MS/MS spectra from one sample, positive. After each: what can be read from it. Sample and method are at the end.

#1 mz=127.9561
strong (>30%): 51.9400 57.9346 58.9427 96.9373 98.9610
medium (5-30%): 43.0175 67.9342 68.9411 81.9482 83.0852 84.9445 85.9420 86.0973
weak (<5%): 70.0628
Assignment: Reads as inorganic or metal-containing ion.

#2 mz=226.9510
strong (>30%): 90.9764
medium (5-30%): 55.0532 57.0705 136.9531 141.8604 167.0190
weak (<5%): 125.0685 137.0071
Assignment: No formula scored well. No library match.

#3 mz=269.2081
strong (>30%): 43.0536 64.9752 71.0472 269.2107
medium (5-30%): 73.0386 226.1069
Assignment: Fragments with one fitting formula: 43.0536 C3H7+. No formula scored well. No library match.

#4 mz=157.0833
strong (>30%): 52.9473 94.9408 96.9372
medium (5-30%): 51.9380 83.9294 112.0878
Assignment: Reads as inorganic or metal-containing ion.

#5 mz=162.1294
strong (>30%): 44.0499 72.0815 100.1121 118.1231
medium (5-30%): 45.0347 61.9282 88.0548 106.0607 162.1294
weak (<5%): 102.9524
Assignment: Fragments with one fitting formula: 100.1121 C6H14N+, 44.0499 C2H6N+. No formula scored well. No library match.

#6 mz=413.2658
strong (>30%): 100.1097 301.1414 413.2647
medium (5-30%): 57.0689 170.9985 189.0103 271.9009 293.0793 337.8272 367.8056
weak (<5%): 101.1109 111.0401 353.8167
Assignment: Tentatively Diisooctyl phthalate, CC(C)CCCCCOC(=O)c1ccccc1C(=O)OCCCCCC(C)C or a related isomer (C24H38O4, [M+Na]+).

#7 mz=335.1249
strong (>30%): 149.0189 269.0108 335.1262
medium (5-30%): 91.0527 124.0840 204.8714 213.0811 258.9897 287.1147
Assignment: Ion formula probably C19H20NaO4+. Much of the strong signal is not assigned to this ion.

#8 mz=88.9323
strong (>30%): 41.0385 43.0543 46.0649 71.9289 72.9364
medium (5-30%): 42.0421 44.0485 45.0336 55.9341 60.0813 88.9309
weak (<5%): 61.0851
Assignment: Probably not a sample metabolite as such: iron adduct ion, FeHO2+.

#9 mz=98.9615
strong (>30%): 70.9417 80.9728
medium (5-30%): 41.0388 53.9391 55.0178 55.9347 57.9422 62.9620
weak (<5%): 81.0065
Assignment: Reads as inorganic or metal-containing ion.

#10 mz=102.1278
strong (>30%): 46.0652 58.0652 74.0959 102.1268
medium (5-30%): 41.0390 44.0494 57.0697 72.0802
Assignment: [M+H]+ of C6H15N, probably Triethylamine, CCN(CC)CC.
Peak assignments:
- m/z 41.0390 C3H5+ loss of C3H11N
- m/z 44.0494 C2H6N+ loss of C4H10
- m/z 46.0652 C2H8N+ loss of C4H8
- m/z 57.0697 C4H9+ loss of C2H7N
- m/z 58.0652 C3H8N+ loss of C3H8
- m/z 72.0802 C4H10N+ loss of C2H6
- m/z 74.0959 C4H12N+ loss of C2H4
- m/z 102.1268 C6H16N+ precursor
Ranked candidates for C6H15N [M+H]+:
- Triethylamine, CCN(CC)CC (0.80)
- none of these (0.20)

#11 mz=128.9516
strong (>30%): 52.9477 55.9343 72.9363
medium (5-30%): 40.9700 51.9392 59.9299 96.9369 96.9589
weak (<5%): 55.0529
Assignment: Reads as inorganic or metal-containing ion.

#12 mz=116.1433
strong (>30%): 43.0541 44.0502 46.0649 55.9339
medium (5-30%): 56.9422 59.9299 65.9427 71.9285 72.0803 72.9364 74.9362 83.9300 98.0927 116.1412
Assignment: C7H18N+; most likely C7H17N as [M+H]+. No structure assigned. Much of the strong signal is not assigned to this ion.

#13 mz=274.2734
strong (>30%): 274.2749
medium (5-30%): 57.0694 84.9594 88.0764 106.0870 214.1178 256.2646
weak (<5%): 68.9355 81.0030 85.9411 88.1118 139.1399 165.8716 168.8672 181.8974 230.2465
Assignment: Tentatively Lauryldiethanolamine, CCCCCCCCCCCCN(CCO)CCO or a related isomer (C16H35NO2, [M+H]+).

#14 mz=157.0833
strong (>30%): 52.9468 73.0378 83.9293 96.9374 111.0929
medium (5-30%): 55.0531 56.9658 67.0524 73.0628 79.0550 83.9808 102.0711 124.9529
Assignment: Reads as inorganic or metal-containing ion.

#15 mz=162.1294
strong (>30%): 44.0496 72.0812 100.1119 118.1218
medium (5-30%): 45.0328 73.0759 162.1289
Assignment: Fragments with one fitting formula: 100.1119 C6H14N+, 44.0496 C2H6N+. No formula scored well. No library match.

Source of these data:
Organism: Homo sapiens
MS platform: 6545 Q-TOF LC/MS
Data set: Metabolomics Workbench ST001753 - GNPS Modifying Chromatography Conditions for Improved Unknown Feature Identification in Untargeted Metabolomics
Keywords: GNPS
